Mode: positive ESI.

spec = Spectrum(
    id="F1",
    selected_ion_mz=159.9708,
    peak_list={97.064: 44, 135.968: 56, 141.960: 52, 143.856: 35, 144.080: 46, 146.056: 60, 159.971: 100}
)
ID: Ion formula probably C4H2NO4S+. A better scan would help confirm this. Some main peaks are unassigned, so the spectrum may be mixed. RT = 1.8 min

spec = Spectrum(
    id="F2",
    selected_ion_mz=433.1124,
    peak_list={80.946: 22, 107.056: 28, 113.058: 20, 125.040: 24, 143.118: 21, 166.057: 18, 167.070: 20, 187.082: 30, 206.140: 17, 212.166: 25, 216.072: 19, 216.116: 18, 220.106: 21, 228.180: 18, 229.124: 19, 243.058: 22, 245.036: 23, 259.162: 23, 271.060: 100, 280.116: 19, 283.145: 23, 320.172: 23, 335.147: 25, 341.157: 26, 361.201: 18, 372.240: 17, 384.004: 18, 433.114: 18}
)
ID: Ion formula probably C21H21O10+. A better scan would help confirm this. Some main peaks are unassigned, so the spectrum may be mixed. RT = 3.0 min

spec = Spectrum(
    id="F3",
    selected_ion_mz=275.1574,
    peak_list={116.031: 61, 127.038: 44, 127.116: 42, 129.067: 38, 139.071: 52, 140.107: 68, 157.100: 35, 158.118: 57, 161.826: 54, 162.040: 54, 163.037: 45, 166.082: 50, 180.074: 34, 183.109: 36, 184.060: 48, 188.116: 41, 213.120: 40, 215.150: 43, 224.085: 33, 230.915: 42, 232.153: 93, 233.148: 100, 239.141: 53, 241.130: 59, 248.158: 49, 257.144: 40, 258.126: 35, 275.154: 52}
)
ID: Precursor loses C2H2O to 233.148, HNCO to 232.153. RT = 2.3 min

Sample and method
Organism: Homo sapiens
Instrument: maXis
Study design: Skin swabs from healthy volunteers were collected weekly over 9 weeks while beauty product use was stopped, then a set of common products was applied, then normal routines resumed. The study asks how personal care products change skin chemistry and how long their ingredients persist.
Clinical group: healthy
Treatment: common beauty products applied
Material: skin swab, Face
Method: C18 positive ESI, maXis Q-TOF
Time: week 5.5
Study: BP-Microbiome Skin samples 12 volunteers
